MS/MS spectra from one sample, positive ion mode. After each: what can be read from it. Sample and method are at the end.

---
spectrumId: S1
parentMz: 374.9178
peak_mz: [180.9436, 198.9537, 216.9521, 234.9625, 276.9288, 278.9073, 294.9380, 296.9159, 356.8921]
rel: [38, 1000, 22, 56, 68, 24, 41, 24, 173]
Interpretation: Likely inorganic or metal-containing ion. RT = 18.5 min Energy setting: 40.

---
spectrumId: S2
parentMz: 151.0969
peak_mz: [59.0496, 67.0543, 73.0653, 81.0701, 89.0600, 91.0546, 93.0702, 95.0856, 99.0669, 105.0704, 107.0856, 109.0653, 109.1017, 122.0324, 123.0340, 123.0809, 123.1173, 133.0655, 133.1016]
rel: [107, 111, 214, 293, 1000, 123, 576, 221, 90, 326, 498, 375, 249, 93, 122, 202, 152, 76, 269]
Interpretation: C6H15O4+; most likely C6H14O4 as [M+H]+. No structure assigned. RT = 18.5 min Energy setting: 40.

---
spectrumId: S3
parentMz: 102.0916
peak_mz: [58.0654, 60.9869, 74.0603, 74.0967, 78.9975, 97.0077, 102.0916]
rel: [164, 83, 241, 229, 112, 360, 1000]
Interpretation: Composition C5H12NO+; not identified further. May be an in-source fragment. The spectrum may be mixed. RT = 18.5 min Energy setting: 40.
Peak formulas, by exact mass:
58.0654 = C3H8N+ (loss of C2H4O)
74.0603 = C3H8NO+ (loss of C2H4)
74.0967 = C4H12N+ (loss of CO)
102.0916 = C5H12NO+ precursor

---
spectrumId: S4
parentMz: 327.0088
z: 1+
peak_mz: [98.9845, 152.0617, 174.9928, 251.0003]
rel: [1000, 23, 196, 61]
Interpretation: Ion formula probably C9H19Cl3O4P+. RT = 18.5 min Energy setting: 40.
Chance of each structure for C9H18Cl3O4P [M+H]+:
Tris(2-chloropropyl) phosphate, CC(Cl)COP(=O)(OCC(C)Cl)OCC(C)Cl 0.19
Tris(1-chloro-2-propyl)phosphate, CC(CCl)OP(=O)(OC(C)CCl)OC(C)CCl 0.17
bis(1-chloropropan-2-yl) 2-chloropropyl phosphate, CC(Cl)COP(=O)(OC(C)CCl)OC(C)CCl 0.06
1-chloropropan-2-yl bis(2-chloropropyl) phosphate, CC(Cl)COP(=O)(OCC(C)Cl)OC(C)CCl 0.04
Tris(3-chloropropyl) phosphate, O=P(OCCCCl)(OCCCCl)OCCCCl 0.04
other 0.50

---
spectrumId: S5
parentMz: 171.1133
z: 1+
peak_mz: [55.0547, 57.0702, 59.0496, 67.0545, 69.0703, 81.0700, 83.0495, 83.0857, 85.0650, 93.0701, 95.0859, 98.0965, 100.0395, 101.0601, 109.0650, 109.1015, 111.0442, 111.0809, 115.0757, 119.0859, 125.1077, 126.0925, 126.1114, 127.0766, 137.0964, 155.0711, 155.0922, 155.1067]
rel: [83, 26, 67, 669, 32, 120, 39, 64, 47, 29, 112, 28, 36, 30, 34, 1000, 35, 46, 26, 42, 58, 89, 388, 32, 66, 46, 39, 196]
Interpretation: Composition C8H15N2O2+; not identified further. RT = 18.5 min Energy setting: 40.

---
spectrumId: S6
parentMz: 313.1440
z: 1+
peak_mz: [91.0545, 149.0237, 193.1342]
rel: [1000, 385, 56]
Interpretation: Likely Benzyl butyl phthalate, CCCCOC(=O)c1ccccc1C(=O)OCc1ccccc1 or a close isomer (C19H20O4, [M+H]+). RT = 18.5 min Energy setting: 40.
Peak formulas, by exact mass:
91.0545 = C7H7+
149.0237 = C8H5O3+
Chance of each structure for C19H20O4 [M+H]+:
Benzyl butyl phthalate, CCCCOC(=O)c1ccccc1C(=O)OCc1ccccc1 0.86
other 0.14

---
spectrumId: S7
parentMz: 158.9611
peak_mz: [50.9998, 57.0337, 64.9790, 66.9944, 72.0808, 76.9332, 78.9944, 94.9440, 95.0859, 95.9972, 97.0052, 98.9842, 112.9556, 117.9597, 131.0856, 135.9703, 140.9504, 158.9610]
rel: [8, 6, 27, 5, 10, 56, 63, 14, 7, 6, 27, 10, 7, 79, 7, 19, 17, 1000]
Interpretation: Composition CH5O5P2+; not identified further. Another ion of the same compound would help confirm this. RT = 18.5 min Energy setting: 40.

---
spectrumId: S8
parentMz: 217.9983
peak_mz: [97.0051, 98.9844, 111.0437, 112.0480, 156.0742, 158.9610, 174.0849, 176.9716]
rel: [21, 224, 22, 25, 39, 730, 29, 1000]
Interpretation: Ion formula probably C3H10NO6P2+. Likely class: Organic phosphonic acids and derivatives. RT = 18.6 min Energy setting: 40.
Peak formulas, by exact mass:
158.9610 = CH5O5P2+ (loss of C2H5NO)
176.9716 = CH7O6P2+ (loss of C2H3N)

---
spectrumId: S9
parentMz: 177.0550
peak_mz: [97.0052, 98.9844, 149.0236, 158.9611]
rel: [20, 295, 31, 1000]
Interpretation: Composition C10H9O3+; not identified further. May be an in-source fragment. Some main peaks are unassigned, so the spectrum may be mixed. The spectrum may be mixed. RT = 18.6 min Energy setting: 40.

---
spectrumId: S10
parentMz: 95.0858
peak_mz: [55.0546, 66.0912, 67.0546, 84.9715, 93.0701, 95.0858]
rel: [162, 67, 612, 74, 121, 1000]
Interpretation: Ion formula probably C7H11+. The spectrum may be mixed. RT = 18.6 min Energy setting: 40.
Peak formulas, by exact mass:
55.0546 = C4H7+ (loss of C3H4)
67.0546 = C5H7+ (loss of C2H4)
95.0858 = C7H11+ precursor

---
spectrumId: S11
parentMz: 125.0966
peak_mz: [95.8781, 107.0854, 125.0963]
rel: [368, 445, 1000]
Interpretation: Ion formula probably C8H13O+. Another ion of the same compound would help confirm this. The spectrum may be mixed. RT = 18.6 min Energy setting: 40.
Peak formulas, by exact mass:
107.0854 = C8H11+ (loss of H2O)
125.0963 = C8H13O+ precursor

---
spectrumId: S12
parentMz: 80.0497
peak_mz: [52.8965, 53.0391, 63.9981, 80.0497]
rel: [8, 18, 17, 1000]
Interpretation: Ion formula probably C5H6N+. RT = 18.6 min Energy setting: 40.

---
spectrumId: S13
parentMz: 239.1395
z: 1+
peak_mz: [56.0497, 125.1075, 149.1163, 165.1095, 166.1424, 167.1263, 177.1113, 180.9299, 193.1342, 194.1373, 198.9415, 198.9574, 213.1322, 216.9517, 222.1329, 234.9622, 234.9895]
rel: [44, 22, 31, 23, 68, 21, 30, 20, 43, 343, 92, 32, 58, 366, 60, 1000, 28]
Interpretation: Composition C12H19N2O3+; not identified further. Another ion of the same compound would help confirm this. Some main peaks are unassigned, so the spectrum may be mixed. RT = 18.6 min Energy setting: 40.

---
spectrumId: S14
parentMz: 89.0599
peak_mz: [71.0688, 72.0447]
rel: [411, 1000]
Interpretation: Ion formula probably C4H9O2+. May be an in-source fragment. RT = 18.7 min Energy setting: 40.

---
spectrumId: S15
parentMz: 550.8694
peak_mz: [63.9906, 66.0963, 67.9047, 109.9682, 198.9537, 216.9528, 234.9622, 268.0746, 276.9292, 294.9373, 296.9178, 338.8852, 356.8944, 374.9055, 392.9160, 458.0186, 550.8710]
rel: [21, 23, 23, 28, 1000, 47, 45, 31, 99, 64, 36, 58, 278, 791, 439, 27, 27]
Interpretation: Likely inorganic or metal-containing ion. The spectrum may be mixed. RT = 18.7 min Energy setting: 40.

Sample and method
Instrument: Thermo Q Exactive HF-X Orbitrap
Run details: method: positive ion data-dependent MS/MS; run type: pooled QC; chromatography: HILIC; SeQuant ZIC- pHILIC (150 x 2.1mm,5um); material: Blood (serum)
Title: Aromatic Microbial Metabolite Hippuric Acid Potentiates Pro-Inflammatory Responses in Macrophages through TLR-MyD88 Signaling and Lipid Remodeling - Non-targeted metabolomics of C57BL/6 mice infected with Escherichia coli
